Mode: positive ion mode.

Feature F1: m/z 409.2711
169.0262   100 C4H10O5P+; 112.9999   79 CH6O4P+; 97.1013   15 C7H13+; 57.0704   14 C4H9+; 69.0703   14 C5H9+; 111.1169   7 C8H15+;
83.0860   6 C6H11+; 71.0857   6 C5H11+; 81.0697   5 C6H9+; 95.0860   5 C7H11+; 85.1012   4; 72.9027   4;
104.0207   4; 67.0545   3; 57.0340   3; 74.0480   3; 94.0636   3; 64.0046   3
Call: Ion C20H42O6P+, likely [M+H]+ of C20H41O6P; structure open. Confidence 0.90. Eluted at 8.2 min.
Ranked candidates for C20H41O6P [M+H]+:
  CCCCCCCCCCCCCCCC1OCC(COP(=O)(O)OC)O1 (in silico): 19%
  something else: 81%

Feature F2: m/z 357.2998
121.1012   100 C9H13+; 135.1168   83 C10H15+; 247.2419   80 C18H31+ (loss of C3H10O4); 95.0855   66 C7H11+; 265.2525   64 C18H33O+ (loss of C3H8O3); 81.0700   60 C6H9+;
83.0856   52 C6H11+; 69.0702   50 C5H9+; 339.2895   44 C21H39O3+ (loss of H2O); 109.1012   41 C8H13+; 97.1012   40 C7H13+; 149.1325   38 C11H17+;
107.0855   35 C8H11+; 67.0546   35 C5H7+; 57.0704   34 C4H9+; 93.0699   32 C7H9+; 97.0648   25 C6H9O+; 71.0858   25 C5H11+
Call: A weak lead: MG 18:1, C21H40O4, [M+H]+. Confidence 0.51. Eluted at 7.8 min.

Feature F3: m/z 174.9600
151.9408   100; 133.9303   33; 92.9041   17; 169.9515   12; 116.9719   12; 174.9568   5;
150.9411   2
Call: Reads as inorganic or metal-containing ion. Confidence 0.80. Eluted at 8.1 min.

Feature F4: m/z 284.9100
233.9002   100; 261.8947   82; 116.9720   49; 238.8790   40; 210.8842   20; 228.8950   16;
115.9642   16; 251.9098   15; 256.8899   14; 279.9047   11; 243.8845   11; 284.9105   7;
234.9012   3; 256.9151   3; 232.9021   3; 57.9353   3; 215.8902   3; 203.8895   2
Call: Reads as inorganic or metal-containing ion. Confidence 0.80. Eluted at 8.0 min.

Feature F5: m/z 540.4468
89.0598   100; 133.0860   69; 327.2011   26 C14H31O8+; 177.1123   17; 283.1754   4; 87.0443   2
Call: [M+NH4]+ of C28H58O8; a weak lead is CCCCCCCCCCCCCCOCCOCCOCCOCCOCCOCCOCCO or something close to it. Class: Organooxygen compounds. Confidence 0.61. Eluted at 7.7 min.
Ranked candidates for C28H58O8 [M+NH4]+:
  CCCCCCCCCCCCCCOCCOCCOCCOCCOCCOCCOCCO: 61%
  something else: 39%

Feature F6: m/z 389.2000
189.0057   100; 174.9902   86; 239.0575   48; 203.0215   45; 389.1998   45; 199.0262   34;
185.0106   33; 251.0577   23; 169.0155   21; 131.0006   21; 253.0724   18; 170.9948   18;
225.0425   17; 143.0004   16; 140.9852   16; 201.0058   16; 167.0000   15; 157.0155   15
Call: Reads as metal adduct ion. Confidence 0.86. Eluted at 8.3 min.

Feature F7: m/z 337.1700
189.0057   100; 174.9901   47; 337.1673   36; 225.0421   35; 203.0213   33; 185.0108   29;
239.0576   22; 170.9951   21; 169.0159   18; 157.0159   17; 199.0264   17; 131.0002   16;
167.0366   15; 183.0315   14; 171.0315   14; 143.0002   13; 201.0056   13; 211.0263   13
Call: Reads as nickel adduct ion (NiC15H35O2S+). Confidence 0.66. Eluted at 7.9 min.

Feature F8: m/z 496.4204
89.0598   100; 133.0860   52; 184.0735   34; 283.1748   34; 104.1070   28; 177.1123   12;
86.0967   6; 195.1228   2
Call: Fragments with one fitting formula: 133.0860 C6H13O3+, 104.1070 C5H14NO+, 89.0598 C4H9O2+, 86.0967 C5H12N+. Eluted at 7.8 min.

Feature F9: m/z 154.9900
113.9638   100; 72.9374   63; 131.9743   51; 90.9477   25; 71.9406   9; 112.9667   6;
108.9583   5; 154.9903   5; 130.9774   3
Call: Reads as inorganic or metal-containing ion. Confidence 0.80. Eluted at 8.2 min.

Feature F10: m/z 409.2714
169.0262   100 C4H10O5P+; 112.9998   77 CH6O4P+; 97.1012   13 C7H13+; 83.0857   11 C6H11+; 69.0702   10 C5H9+; 57.0704   8 C4H9+;
57.0340   8 C3H5O+; 367.1944   8; 71.0859   7 C5H11+; 111.1168   5 C8H15+; 81.0700   5 C6H9+; 95.0856   4 C7H11+;
368.1982   4; 85.1013   4 C6H13+; 335.1661   3; 109.1013   3; 151.0755   3; 55.0547   2
Call: Ion C20H42O6P+, likely [M+H]+ of C20H41O6P; structure open. Confidence 0.90. Eluted at 7.7 min.
Ranked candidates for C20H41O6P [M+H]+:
  CCCCCCCCCCCCCCCC1OCC(COP(=O)(O)OC)O1 (in silico): 19%
  something else: 81%

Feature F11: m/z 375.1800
120.0809   100 C8H10N+; 121.0889   72 C8H11N+•; 375.1837   60 precursor; 335.1665   51; 334.1611   35; 123.0802   24 C8H11O+;
330.1295   7; 277.0886   7; 329.1380   5; 254.0933   5 C14H12N3O2+ (loss of C8H11N); 329.2964   5
Call: Tentative composition C22H23N4O2+. A better scan would help confirm this. Confidence 0.58. Eluted at 8.1 min.
Ranked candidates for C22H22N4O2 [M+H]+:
  4,6-bis[(2,4-dimethylphenyl)diazenyl]benzene-1,3-diol, Cc1ccc(N=Nc2cc(N=Nc3ccc(C)cc3C)c(O)cc2O)c(C)c1: 5%
  Cc1ccc(NN=c2ccc(=O)c(=NNc3ccc(C)cc3C)c2=O)c(C)c1: 5%
  something else: 90%

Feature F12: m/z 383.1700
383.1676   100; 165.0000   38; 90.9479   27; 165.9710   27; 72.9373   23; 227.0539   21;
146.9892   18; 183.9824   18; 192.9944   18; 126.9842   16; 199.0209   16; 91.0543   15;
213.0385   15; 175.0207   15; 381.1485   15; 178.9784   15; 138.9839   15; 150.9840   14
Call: Reads as iron adduct ion (FeC13H33N3O6+). A better scan would help confirm this. Confidence 0.81. Eluted at 7.7 min.

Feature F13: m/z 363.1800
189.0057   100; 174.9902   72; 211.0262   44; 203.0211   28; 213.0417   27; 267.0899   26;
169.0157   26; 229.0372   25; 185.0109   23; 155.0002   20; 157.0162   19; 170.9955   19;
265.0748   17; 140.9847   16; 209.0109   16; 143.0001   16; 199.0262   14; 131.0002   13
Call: Reads as metal adduct ion. Confidence 0.86. Eluted at 8.1 min.

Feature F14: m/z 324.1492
324.1494   100 precursor; 95.0491   54; 219.1043   33 C16H13N+•; 105.0447   20 C6H5N2+; 231.0919   12 C16H11N2+ (loss of C6H7N); 53.0391   8 C4H5+;
232.0999   5; 252.0874   4; 62.0603   4; 77.0387   4 C6H5+; 226.2019   3; 59.0381   3;
67.0751   3
Call: The ion is C22H18N3+. Confidence 0.99. Eluted at 7.7 min.

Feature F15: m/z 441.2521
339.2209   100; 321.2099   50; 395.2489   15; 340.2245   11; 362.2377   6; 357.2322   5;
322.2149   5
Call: Candidate ion formulas, none certain: C20H43O6P2+, score 0.33; C21H37N4O4S+, score 0.26. Eluted at 7.8 min.

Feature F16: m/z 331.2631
331.2630   100 precursor; 95.0856   32 C7H11+; 121.1012   26 C9H13+; 109.1016   24 C8H13+; 81.0701   22 C6H9+; 161.1327   21 C12H17+ (loss of C10H18O2);
135.1171   21 C10H15+ (loss of C12H20O2); 91.0543   20 C7H7+; 133.1013   19 C10H13+ (loss of C12H22O2); 119.0858   19 C9H11+; 93.0701   16 C7H9+; 67.0546   16 C5H7+;
107.0855   15 C8H11+; 175.1480   13 C13H19+ (loss of C9H16O2); 123.1169   12 C9H15+; 79.0544   8 C6H7+; 147.1170   7 C11H15+ (loss of C11H20O2); 105.0701   7 C8H9+
Call: A weak lead: FA 22:4;O, C22H36O3, [M+H-H2O]+. Confidence 0.83. Eluted at 7.9 min.

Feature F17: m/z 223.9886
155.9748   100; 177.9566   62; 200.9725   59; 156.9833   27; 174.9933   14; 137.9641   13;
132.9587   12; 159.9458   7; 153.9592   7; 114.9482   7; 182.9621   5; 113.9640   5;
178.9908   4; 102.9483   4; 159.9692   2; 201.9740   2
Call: Reads as inorganic or metal-containing ion. Confidence 0.80. Eluted at 8.0 min.

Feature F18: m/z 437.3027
112.9999   100 CH6O4P+; 331.1767   45; 349.1885   28; 189.0058   23; 83.0857   23 C6H11+; 173.0106   22;
97.1011   11 C7H13+; 177.0059   10; 75.0444   10 C3H7O2+; 95.0857   9 C7H11+; 313.1661   9; 174.9897   8;
333.1751   8; 332.1772   8; 169.0268   7 C4H10O5P+; 158.9952   7; 350.1942   7; 159.9695   6
Call: Ion C22H46O6P+, likely [M+H]+ of C22H45O6P; structure open. A better scan would help confirm this. Confidence 0.76. Eluted at 8.2 min.
Ranked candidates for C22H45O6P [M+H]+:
  CCCCCCCCC=CCCCCCCCCOCC(O)COP(=O)(O)OC (in silico): 13%
  something else: 87%

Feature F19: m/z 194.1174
194.1176   100 precursor; 135.0441   61 C8H7O2+ (loss of C3H9N); 58.0656   18 C3H8N+ (loss of C8H8O2); 112.9669   8; 111.9683   7; 175.1480   6;
95.0855   5 C7H11+ (loss of C4H5NO2); 130.9775   4; 133.1010   4 C10H13+ (loss of CH3NO2); 131.0007   4; 129.9789   3; 119.0858   3 C9H11+ (loss of C2H5NO2);
176.1519   2; 107.0491   2; 154.0161   2; 136.0476   2; 109.1010   1; 81.0700   1
Call: [M]+ of C11H16NO2; best candidate, uncertain: (4-carboxyphenyl)methyl-trimethylazanium, C[N+](C)(C)Cc1ccc(C(=O)O)cc1. Confidence 0.54. Eluted at 7.9 min.
Ranked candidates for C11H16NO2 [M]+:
  (4-carboxyphenyl)methyl-trimethylazanium, C[N+](C)(C)Cc1ccc(C(=O)O)cc1: 54%
  (3-carboxyphenyl)methyl-trimethylazanium, C[N+](C)(C)Cc1cccc(C(=O)O)c1: 6%
  something else: 40%

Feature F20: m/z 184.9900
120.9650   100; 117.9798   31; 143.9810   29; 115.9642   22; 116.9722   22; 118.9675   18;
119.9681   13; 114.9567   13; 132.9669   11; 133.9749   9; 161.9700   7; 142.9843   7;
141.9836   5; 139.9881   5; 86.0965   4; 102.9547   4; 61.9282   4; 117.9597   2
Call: Reads as inorganic or metal-containing ion. Confidence 0.80. Eluted at 8.1 min.

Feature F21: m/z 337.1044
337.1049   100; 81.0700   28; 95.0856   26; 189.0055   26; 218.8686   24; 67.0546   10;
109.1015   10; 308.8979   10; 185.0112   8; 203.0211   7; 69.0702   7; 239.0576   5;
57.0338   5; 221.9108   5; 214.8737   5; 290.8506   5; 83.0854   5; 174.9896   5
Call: Tentative composition C18H18NaO5+. A better scan would help confirm this. Eluted at 8.2 min.

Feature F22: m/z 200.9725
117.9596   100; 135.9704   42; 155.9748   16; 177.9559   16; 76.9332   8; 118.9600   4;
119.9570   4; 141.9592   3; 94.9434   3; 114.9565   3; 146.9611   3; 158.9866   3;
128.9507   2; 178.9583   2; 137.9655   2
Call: Reads as inorganic or metal-containing ion. Confidence 0.80. Eluted at 8.1 min.

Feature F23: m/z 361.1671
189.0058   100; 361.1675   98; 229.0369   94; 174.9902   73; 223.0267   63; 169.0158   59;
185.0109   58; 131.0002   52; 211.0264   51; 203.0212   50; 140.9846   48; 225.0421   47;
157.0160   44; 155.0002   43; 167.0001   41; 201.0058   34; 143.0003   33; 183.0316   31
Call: Reads as metal adduct ion. Confidence 0.87. Eluted at 7.8 min.

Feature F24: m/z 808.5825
146.9819   100 C2H5NaO4P+; 86.0966   44 C5H12N+; 57.0705   14 C4H9+; 625.5193   13; 71.0859   12 C5H11+; 67.0547   11 C5H7+;
95.0857   10 C7H11+; 85.1014   10 C6H13+; 81.0701   9 C6H9+; 59.0497   4; 57.0340   3; 749.5076   3;
83.0860   3; 97.1016   2; 696.6243   2; 462.2318   2; 549.6203   2
Call: Ion C44H84NNaO8P+, likely [M+Na]+ of C44H84NO8P; structure open. Confidence 0.82. Eluted at 8.1 min.

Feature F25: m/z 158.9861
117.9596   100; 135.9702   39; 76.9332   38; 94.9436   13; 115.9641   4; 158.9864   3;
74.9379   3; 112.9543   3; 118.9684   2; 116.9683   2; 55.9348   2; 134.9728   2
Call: Reads as inorganic or metal-containing ion. Confidence 0.80. Eluted at 8.1 min.

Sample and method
Sample origin: Mus musculus
Instrument: Q Exactive
This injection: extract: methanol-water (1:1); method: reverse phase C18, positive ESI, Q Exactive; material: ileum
Dataset: ABX 3D Mouse Plates 1-16
Repository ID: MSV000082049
